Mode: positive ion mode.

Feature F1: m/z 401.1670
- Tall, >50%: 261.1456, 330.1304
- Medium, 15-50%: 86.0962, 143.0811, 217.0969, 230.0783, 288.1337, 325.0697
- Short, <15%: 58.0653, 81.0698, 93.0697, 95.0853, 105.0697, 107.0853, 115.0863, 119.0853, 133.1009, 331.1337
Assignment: Likely formula C19H26N2O6 ([M+Na]+, ion C19H26N2NaO6+). A better scan would help confirm this. It comes off at 4.3 min.
Assigned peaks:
58.0653 = C3H8N+
81.0698 = C6H9+
86.0962 = C5H12N+
93.0697 = C7H9+
95.0853 = C7H11+
105.0697 = C8H9+
107.0853 = C8H11+
115.0863 = C5H11N2O+
119.0853 = C9H11+
133.1009 = C10H13+
143.0811 = C6H11N2O2+
217.0969 = C12H13N2O2+
230.0783 = C11H13NNaO3+
261.1456 = C14H22NaO3+
330.1304 = C16H21NNaO5+ loss of C3H5NO

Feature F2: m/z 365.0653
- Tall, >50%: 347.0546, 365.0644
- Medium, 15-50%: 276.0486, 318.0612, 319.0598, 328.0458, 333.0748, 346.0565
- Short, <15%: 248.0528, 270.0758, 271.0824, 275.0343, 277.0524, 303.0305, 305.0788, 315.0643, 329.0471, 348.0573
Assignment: Likely formula C20H12O7 ([M+H]+, ion C20H13O7+). It comes off at 4.4 min.

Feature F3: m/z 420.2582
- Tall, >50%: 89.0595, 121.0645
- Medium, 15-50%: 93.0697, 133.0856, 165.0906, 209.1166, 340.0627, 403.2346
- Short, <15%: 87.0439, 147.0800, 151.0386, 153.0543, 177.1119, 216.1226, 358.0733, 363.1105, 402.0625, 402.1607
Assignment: [M+NH4]+ of C20H34O8, probably OCCOCCOCCOCCOCCOCCOCCOc1ccccc1. It comes off at 4.3 min.
Ranked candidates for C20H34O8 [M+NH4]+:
OCCOCCOCCOCCOCCOCCOCCOc1ccccc1, p=0.76
not listed, p=0.24
Assigned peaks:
87.0439 = C4H7O2+
89.0595 = C4H9O2+
93.0697 = C7H9+
121.0645 = C8H9O+
133.0856 = C6H13O3+
147.0800 = C10H11O+
151.0386 = C8H7O3+
153.0543 = C8H9O3+
165.0906 = C10H13O2+
177.1119 = C8H17O4+
209.1166 = C12H17O3+
216.1226 = C10H18NO4+

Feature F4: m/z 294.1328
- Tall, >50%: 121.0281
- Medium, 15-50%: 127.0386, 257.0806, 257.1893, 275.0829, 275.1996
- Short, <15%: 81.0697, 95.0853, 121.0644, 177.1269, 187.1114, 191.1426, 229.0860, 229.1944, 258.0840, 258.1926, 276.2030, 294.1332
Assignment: Ion formula probably C15H20NO5+. A better scan would help confirm this. It comes off at 4.3 min.
Assigned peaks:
81.0697 = C6H9+
95.0853 = C7H11+
121.0281 = C7H5O2+
121.0644 = C8H9O+
127.0386 = C6H7O3+
177.1269 = C12H17O+
187.1114 = C13H15O+
191.1426 = C13H19O+
229.0860 = C14H13O3+ loss of CH7NO2
294.1332 = precursor

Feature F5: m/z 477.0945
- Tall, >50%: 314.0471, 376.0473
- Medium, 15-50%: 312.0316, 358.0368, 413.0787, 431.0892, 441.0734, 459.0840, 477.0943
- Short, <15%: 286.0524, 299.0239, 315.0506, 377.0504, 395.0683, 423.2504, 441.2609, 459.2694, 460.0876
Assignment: Ion formula probably C21H21N2O9S+. It comes off at 4.4 min.
Assigned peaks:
286.0524 = C15H12NO3S+
312.0316 = C16H10NO4S+
314.0471 = C16H12NO4S+
358.0368 = C17H12NO6S+
376.0473 = C17H14NO7S+
395.0683 = C20H15N2O5S+ loss of CH6O4
413.0787 = C20H17N2O6S+ loss of CH2O2 + H2O
431.0892 = C20H19N2O7S+ loss of CH2O2
441.0734 = C21H17N2O7S+ loss of 2 H2O
459.0840 = C21H19N2O8S+ loss of H2O
477.0943 = precursor

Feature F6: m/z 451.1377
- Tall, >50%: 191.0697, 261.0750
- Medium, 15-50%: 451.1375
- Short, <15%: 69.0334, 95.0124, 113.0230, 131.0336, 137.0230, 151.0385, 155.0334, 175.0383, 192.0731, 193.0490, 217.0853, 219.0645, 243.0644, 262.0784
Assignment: Ion formula probably C25H23O8+. A better scan would help confirm this. It comes off at 4.4 min.
Assigned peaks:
113.0230 = C5H5O3+
137.0230 = C7H5O3+
151.0385 = C8H7O3+
191.0697 = C11H11O3+
193.0490 = C10H9O4+
219.0645 = C12H11O4+
261.0750 = C14H13O5+
451.1375 = precursor

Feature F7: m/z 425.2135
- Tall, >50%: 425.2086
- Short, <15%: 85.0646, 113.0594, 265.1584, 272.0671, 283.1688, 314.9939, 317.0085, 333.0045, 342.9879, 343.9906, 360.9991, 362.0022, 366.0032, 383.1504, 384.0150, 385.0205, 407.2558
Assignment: Small ions: 113.0594 C6H9O2+, 85.0646 C5H9O+. It comes off at 4.3 min.

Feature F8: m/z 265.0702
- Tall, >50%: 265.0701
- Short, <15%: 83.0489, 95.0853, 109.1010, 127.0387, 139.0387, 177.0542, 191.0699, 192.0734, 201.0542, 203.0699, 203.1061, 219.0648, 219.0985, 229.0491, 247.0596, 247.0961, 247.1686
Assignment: Likely formula C13H12O6 ([M+H]+, ion C13H13O6+). It comes off at 4.3 min.
Assigned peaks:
83.0489 = C5H7O+
127.0387 = C6H7O3+
139.0387 = C7H7O3+
177.0542 = C10H9O3+ loss of C3H4O3
191.0699 = C11H11O3+ loss of C2H2O3
201.0542 = C12H9O3+ loss of CH2O2 + H2O
203.0699 = C12H11O3+ loss of CH2O3
219.0648 = C12H11O4+ loss of CH2O2
229.0491 = C13H9O4+ loss of 2 H2O
247.0596 = C13H11O5+ loss of H2O
265.0701 = precursor

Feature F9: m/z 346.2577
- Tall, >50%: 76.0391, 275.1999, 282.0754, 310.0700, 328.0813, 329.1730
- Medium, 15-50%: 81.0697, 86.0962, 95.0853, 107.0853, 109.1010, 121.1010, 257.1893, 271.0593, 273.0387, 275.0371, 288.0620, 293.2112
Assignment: Ion formula probably C18H36NO5+. It comes off at 4.3 min.
Assigned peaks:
81.0697 = C6H9+
95.0853 = C7H11+
107.0853 = C8H11+
109.1010 = C8H13+
257.1893 = C18H25O+ loss of H11NO4
275.1999 = C18H27O2+ loss of H9NO3
293.2112 = C18H29O3+ loss of 2 H2O + NH3

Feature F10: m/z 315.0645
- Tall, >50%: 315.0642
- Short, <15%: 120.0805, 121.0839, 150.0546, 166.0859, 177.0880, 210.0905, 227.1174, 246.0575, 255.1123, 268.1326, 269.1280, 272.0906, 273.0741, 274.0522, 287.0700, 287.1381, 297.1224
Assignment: Losses from the precursor: CO to 287.0700. Small ions: 166.0859 C9H12NO2+, 120.0805 C8H10N+. Tentative formulas, best first: C14H17Cl2N2O2+ (score 0.15, explains 41%). It comes off at 4.4 min.

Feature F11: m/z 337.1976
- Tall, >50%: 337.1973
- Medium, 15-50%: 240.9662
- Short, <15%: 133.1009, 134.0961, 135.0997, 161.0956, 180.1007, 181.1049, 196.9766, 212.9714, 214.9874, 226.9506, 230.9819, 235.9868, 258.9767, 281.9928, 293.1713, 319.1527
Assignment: Ion formula probably C15H25N6O3+. A better scan would help confirm this. It comes off at 4.4 min.

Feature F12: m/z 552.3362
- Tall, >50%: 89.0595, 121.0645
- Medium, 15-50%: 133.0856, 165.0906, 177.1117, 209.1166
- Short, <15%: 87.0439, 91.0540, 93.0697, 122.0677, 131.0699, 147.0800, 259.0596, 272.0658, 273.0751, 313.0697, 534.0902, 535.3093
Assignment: [M+NH4]+ of C26H46O11, probably OCCOCCOCCOCCOCCOCCOCCOCCOCCOCCOc1ccccc1. It comes off at 4.5 min.
Ranked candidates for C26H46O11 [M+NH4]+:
OCCOCCOCCOCCOCCOCCOCCOCCOCCOCCOc1ccccc1, p=0.73
not listed, p=0.27
Assigned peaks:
87.0439 = C4H7O2+
89.0595 = C4H9O2+
93.0697 = C7H9+
121.0645 = C8H9O+
131.0699 = C6H11O3+
133.0856 = C6H13O3+
147.0800 = C10H11O+
165.0906 = C10H13O2+
177.1117 = C8H17O4+
209.1166 = C12H17O3+
259.0596 = C14H11O5+
273.0751 = C15H13O5+
535.3093 = C26H47O11+ loss of NH3

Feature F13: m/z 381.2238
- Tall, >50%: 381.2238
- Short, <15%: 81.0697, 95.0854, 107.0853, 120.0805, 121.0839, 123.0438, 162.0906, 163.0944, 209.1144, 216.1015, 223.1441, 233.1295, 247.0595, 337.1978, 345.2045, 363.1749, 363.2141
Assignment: Losses from the precursor: H2O to 363.2141. Small ions: 123.0438 C7H7O2+, 120.0805 C8H10N+, 107.0853 C8H11+, 95.0854 C7H11+, 81.0697 C6H9+. It comes off at 4.3 min.

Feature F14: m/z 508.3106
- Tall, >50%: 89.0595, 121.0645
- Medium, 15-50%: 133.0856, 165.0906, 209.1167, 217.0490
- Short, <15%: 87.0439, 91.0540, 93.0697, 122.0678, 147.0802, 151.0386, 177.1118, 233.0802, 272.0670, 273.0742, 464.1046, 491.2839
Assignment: [M+NH4]+ of C24H42O10, probably OCCOCCOCCOCCOCCOCCOCCOCCOCCOc1ccccc1. It comes off at 4.4 min.
Ranked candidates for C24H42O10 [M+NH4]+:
OCCOCCOCCOCCOCCOCCOCCOCCOCCOc1ccccc1, p=0.75
not listed, p=0.25
Assigned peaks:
87.0439 = C4H7O2+
89.0595 = C4H9O2+
93.0697 = C7H9+
121.0645 = C8H9O+
133.0856 = C6H13O3+
147.0802 = C10H11O+
151.0386 = C8H7O3+
165.0906 = C10H13O2+
177.1118 = C8H17O4+
209.1167 = C12H17O3+
217.0490 = C12H9O4+
233.0802 = C13H13O4+
273.0742 = C15H13O5+
491.2839 = C24H43O10+ loss of NH3

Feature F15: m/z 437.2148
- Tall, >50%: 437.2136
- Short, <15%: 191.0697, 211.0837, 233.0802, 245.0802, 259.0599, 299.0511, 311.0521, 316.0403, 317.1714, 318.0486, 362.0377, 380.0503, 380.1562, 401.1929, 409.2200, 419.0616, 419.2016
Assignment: [M+Na]+ of C22H30N4O4; probably Tentoxin, CC(C)CC1NC(=O)C(C)N(C)C(=O)CNC(=O)C(=Cc2ccccc2)N(C)C1=O or a near isomer. A better scan would help confirm this. It comes off at 4.5 min.
Ranked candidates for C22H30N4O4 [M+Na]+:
Tentoxin, CC(C)CC1NC(=O)C(C)N(C)C(=O)CNC(=O)C(=Cc2ccccc2)N(C)C1=O, p=0.75
not listed, p=0.25
Assigned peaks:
191.0697 = C11H11O3+
211.0837 = C11H12N2NaO+
233.0802 = C13H13O4+
245.0802 = C14H13O4+
317.1714 = C17H26NaO4+
380.1562 = C19H23N3NaO4+ loss of C3H7N
409.2200 = C21H30N4NaO3+ loss of CO
437.2136 = precursor

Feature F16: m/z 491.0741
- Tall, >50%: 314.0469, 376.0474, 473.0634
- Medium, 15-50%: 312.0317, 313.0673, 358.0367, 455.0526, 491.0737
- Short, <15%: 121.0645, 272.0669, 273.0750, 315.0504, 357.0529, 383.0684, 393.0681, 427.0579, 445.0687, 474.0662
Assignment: Losses from the precursor: H2O to 473.0634, 2 H2O to 455.0526, CH2O2 to 445.0687, CH2O2 + H2O to 427.0579. Small ions: 121.0645 C8H9O+. It comes off at 4.4 min.

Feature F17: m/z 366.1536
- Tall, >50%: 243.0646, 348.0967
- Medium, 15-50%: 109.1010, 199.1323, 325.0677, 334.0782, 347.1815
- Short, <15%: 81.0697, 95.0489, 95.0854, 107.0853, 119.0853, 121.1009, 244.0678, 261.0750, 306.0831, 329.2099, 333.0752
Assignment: Ion formula probably C18H24NO7+. It comes off at 4.3 min.

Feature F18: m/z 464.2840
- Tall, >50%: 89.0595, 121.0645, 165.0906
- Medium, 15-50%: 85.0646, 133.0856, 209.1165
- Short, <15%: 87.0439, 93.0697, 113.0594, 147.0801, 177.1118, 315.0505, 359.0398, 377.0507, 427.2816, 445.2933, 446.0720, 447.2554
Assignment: [M+NH4]+ of C22H38O9; best candidate, uncertain: OCCOCCOCCOCCOCCOCCOCCOCCOc1ccccc1. Class: Phenol ethers. It comes off at 4.3 min.
Ranked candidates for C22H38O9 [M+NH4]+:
OCCOCCOCCOCCOCCOCCOCCOCCOc1ccccc1, p=0.64
not listed, p=0.36
Assigned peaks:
85.0646 = C5H9O+
87.0439 = C4H7O2+
89.0595 = C4H9O2+
93.0697 = C7H9+
113.0594 = C6H9O2+
121.0645 = C8H9O+
133.0856 = C6H13O3+
147.0801 = C10H11O+
165.0906 = C10H13O2+
177.1118 = C8H17O4+
209.1165 = C12H17O3+

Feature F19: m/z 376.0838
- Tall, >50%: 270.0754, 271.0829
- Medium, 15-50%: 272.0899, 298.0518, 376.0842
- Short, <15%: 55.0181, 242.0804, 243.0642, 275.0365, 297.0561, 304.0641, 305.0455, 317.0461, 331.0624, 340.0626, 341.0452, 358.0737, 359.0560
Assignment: Likely formula C18H17NO6S ([M+H]+, ion C18H18NO6S+). It comes off at 4.3 min.
Assigned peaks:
55.0181 = C3H3O+
242.0804 = C14H12NO3+
243.0642 = C14H11O4+
270.0754 = C15H12NO4+
271.0829 = C15H13NO4+•
275.0365 = C14H11O4S+
298.0518 = C16H12NO3S+ loss of C2H6O3
304.0641 = C15H14NO4S+ loss of C3H4O2
317.0461 = C16H13O5S+ loss of C2H5NO
331.0624 = C17H15O5S+ loss of CH3NO
340.0626 = C18H14NO4S+ loss of 2 H2O
358.0737 = C18H16NO5S+ loss of H2O
376.0842 = precursor

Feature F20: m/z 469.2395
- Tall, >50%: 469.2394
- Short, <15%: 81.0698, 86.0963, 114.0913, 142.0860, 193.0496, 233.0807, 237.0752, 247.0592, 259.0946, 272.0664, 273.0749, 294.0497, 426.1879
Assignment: Ion formula C22H38NaO9+; adduct and structure open. Another ion of the same compound would help confirm this. It comes off at 4.4 min.

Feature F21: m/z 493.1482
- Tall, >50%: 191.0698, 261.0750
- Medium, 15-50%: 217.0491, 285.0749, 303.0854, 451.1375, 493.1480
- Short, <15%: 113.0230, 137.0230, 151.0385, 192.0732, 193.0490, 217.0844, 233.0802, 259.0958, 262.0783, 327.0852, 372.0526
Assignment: Ion formula probably C27H25O9+. It comes off at 4.4 min.
Assigned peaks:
113.0230 = C5H5O3+
137.0230 = C7H5O3+
151.0385 = C8H7O3+
191.0698 = C11H11O3+
193.0490 = C10H9O4+
217.0491 = C12H9O4+
217.0844 = C13H13O3+
233.0802 = C13H13O4+
259.0958 = C15H15O4+
261.0750 = C14H13O5+
285.0749 = C16H13O5+
303.0854 = C16H15O6+
327.0852 = C18H15O6+
451.1375 = C25H23O8+ loss of C2H2O
493.1480 = precursor

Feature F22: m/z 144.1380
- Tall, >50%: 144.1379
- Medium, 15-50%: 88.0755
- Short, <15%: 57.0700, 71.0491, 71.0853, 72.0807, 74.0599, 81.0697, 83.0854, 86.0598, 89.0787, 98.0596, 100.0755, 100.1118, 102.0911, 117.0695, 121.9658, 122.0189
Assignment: Ion formula C8H18NO+; adduct and structure open. A better scan would help confirm this. It comes off at 4.3 min.
Assigned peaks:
57.0700 = C4H9+ loss of C4H9NO
71.0491 = C4H7O+ loss of C4H11N
72.0807 = C4H10N+ loss of C4H8O
74.0599 = C3H8NO+ loss of C5H10
88.0755 = C4H10NO+ loss of C4H8
100.0755 = C5H10NO+ loss of C3H8
100.1118 = C6H14N+ loss of C2H4O
102.0911 = C5H12NO+ loss of C3H6
144.1379 = precursor

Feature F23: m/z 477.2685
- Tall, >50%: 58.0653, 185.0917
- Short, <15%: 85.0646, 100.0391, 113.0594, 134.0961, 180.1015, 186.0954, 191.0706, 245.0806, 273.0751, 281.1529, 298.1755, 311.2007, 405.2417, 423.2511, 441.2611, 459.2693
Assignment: Small ions: 134.0961 C9H12N+, 85.0646 C5H9O+, 58.0653 C3H8N+. It comes off at 4.4 min.

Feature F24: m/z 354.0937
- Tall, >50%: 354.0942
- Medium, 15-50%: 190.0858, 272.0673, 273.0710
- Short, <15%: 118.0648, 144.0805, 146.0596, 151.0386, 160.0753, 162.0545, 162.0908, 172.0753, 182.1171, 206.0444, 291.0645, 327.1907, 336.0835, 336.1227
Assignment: Ion formula probably C17H17NNaO6+. A better scan would help confirm this. It comes off at 4.3 min.
Assigned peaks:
118.0648 = C8H8N+
144.0805 = C10H10N+
146.0596 = C9H8NO+
151.0386 = C8H7O3+
160.0753 = C10H10NO+
162.0545 = C9H8NO2+
162.0908 = C10H12NO+
172.0753 = C11H10NO+
190.0858 = C11H12NO2+
206.0444 = C10H8NO4+
336.0835 = C17H15NNaO5+ loss of H2O
354.0942 = precursor

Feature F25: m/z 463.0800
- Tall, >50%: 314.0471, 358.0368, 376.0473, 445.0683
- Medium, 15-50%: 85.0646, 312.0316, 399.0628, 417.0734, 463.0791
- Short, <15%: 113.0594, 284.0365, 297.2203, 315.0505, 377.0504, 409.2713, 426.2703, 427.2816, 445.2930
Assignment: Small ions: 113.0594 C6H9O2+, 85.0646 C5H9O+. Tentative formulas, best first: C20H19N2O9S+ (score 0.11, explains 69%). It comes off at 4.4 min.

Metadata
Organism: Alternaria
Mass spectrometer: Q Exactive
Material: fungal culture extract
Extract: ethyl acetate
Method: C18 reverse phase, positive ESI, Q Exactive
Time: 3 weeks
Dataset: Chemical and Genetic Fungal Diversity
Accession: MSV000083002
